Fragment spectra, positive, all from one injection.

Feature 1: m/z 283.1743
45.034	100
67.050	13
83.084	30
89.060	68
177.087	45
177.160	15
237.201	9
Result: Tentatively Hexaethylene glycol, OCCOCCOCCOCCOCCOCCO (C12H26O7, [M+H]+). This spectrum alone may not be enough to confirm it. Observed at 66.7 min.
Structure candidates for C12H26O7 [M+H]+, most likely first: Hexaethylene glycol, OCCOCCOCCOCCOCCOCCO 63% | none of these 37%
Annotated peaks: 45.034 C2H5O+ | 89.060 C4H9O2+

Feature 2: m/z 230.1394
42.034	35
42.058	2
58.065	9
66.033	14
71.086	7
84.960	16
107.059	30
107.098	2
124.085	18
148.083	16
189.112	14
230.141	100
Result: Best ion formula, uncertain: C12H16N5+. This scan alone may not settle the call. Observed at 66.6 min.

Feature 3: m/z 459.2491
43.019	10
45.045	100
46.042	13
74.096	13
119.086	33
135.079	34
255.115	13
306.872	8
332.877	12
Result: Fragments with one fitting formula: 119.086 C9H11+, 74.096 C4H12N+, 43.019 C2H3O+. Formula: undetermined. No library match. Observed at 65.9 min.

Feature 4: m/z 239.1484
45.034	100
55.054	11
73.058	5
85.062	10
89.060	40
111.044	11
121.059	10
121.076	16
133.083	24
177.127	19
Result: Likely pentaethylene glycol, OCCOCCOCCOCCOCCO (C10H22O6, [M+H]+). Class: Organooxygen compounds. This scan alone may not settle the call. Observed at 65.3 min.
Structure candidates for C10H22O6 [M+H]+, most likely first: pentaethylene glycol, OCCOCCOCCOCCOCCO 76% | none of these 24%
Annotated peaks: 45.034 C2H5O+ | 55.054 C4H7+ | 89.060 C4H9O2+ (*CCOCCO) | 111.044 C6H7O2+

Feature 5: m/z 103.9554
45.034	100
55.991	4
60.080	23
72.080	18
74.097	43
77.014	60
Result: Formula: undetermined. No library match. Observed at 66.1 min.

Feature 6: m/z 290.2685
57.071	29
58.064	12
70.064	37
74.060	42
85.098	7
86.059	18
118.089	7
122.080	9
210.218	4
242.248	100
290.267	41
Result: Ion C16H36NO3+, likely [M+H]+ of C16H35NO3; structure open. This scan alone may not settle the call. Observed at 65.8 min.
Annotated peaks: 74.060 C3H8NO+ | 86.059 C4H8NO+ | 242.248 C15H32NO+ (loss of CH4O2) | 290.267 C16H36NO3+ (precursor)

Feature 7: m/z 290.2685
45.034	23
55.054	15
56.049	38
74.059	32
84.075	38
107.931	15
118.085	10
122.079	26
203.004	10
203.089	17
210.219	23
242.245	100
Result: Fragments with one fitting formula: 118.085 C5H12NO2+, 74.059 C3H8NO+, 56.049 C3H6N+, 55.054 C4H7+, 45.034 C2H5O+. Formula: undetermined. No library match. Observed at 65.3 min.

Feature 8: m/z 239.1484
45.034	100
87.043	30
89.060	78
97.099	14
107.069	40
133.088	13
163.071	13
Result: [M+H]+ of C10H22O6; probably pentaethylene glycol, OCCOCCOCCOCCOCCO or a near isomer. Class: Organooxygen compounds. Observed at 66.4 min.
Structure candidates for C10H22O6 [M+H]+, most likely first: pentaethylene glycol, OCCOCCOCCOCCOCCO 31% | none of these 69%
Annotated peaks: 45.034 C2H5O+ | 87.043 C4H7O2+ | 89.060 C4H9O2+ | 107.069 C4H11O3+

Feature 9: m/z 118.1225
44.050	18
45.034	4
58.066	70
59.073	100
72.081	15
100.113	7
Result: Likely N,N-Diethylethanolamine, CCN(CC)CCO (C6H15NO, [M+H]+). Class: Organonitrogen compounds. Observed at 65.6 min.
Structure candidates for C6H15NO [M+H]+, most likely first: N,N-Diethylethanolamine, CCN(CC)CCO 80% | none of these 20%
Annotated peaks: 44.050 C2H6N+ (loss of C4H10O) | 45.034 C2H5O+ (loss of C4H11N) | 58.066 C3H8N+ (loss of C3H8O) | 72.081 C4H10N+ (loss of C2H6O) | 100.113 C6H14N+ (loss of H2O)

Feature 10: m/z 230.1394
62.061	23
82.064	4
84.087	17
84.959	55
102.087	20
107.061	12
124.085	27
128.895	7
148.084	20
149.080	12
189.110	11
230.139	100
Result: Ion formula C12H16N5+; adduct and structure open. This scan alone may not settle the call. Much of the strong signal is not assigned to this ion. Observed at 65.4 min.

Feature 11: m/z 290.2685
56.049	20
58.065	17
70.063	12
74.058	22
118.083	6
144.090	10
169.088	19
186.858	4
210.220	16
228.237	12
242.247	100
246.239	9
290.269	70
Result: [M+H]+ of C16H35NO3; a weak lead is N,N-bis(2-hydroxyethyl)dodecan-1-amine oxide, CCCCCCCCCCCC[N+]([O-])(CCO)CCO or something close to it. This scan alone may not settle the call. Observed at 66.4 min.
Structure candidates for C16H35NO3 [M+H]+, most likely first: N,N-bis(2-hydroxyethyl)dodecan-1-amine oxide, CCCCCCCCCCCC[N+]([O-])(CCO)CCO 63% | none of these 37%
Annotated peaks: 56.049 C3H6N+ | 58.065 C3H8N+ | 242.247 C15H32NO+ (loss of CH4O2) | 290.269 C16H36NO3+ (precursor)

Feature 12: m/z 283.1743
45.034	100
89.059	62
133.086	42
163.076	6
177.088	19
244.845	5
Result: Tentatively Hexaethylene glycol, OCCOCCOCCOCCOCCOCCO (C12H26O7, [M+H]+). Class: Organooxygen compounds. Observed at 65.8 min.
Structure candidates for C12H26O7 [M+H]+, most likely first: Hexaethylene glycol, OCCOCCOCCOCCOCCOCCO 69% | none of these 31%
Annotated peaks: 45.034 C2H5O+ | 89.059 C4H9O2+ | 133.086 C6H13O3+

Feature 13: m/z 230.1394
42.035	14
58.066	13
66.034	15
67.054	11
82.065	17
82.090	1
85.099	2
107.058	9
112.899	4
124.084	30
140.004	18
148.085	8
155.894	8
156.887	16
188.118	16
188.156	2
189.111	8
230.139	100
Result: Ion formula C12H16N5+; adduct and structure open. This scan alone may not settle the call. Observed at 66.0 min.

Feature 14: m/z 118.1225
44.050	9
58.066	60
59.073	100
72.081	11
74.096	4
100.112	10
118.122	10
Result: Likely N,N-Diethylethanolamine, CCN(CC)CCO (C6H15NO, [M+H]+). Observed at 66.2 min.
Structure candidates for C6H15NO [M+H]+, most likely first: N,N-Diethylethanolamine, CCN(CC)CCO 80% | none of these 20%
Annotated peaks: 44.050 C2H6N+ (loss of C4H10O) | 58.066 C3H8N+ (loss of C3H8O) | 72.081 C4H10N+ (loss of C2H6O) | 74.096 C4H12N+ (loss of C2H4O) | 100.112 C6H14N+ (loss of H2O) | 118.122 C6H16NO+ (precursor)

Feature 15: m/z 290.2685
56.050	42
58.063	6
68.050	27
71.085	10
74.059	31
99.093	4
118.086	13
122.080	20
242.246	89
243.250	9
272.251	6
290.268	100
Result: Ion C16H36NO3+, likely [M+H]+ of C16H35NO3; structure open. This scan alone may not settle the call. Observed at 66.9 min.
Structure candidates for C16H32O3 [M+NH4]+, most likely first: hydroxyhexadecanoate, CCCCCCCCCCCCCCC(O)C(=O)O 15% | none of these 85%
Annotated peaks: 56.050 C3H6N+ | 68.050 C4H6N+ | 71.085 C5H11+ | 74.059 C3H8NO+ | 118.086 C5H12NO2+ | 290.268 C16H36NO3+ (precursor)

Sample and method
Species: Homo sapiens
Acquired on: 6545 Q-TOF LC/MS
Run details: dose: 8 uL injection
Project: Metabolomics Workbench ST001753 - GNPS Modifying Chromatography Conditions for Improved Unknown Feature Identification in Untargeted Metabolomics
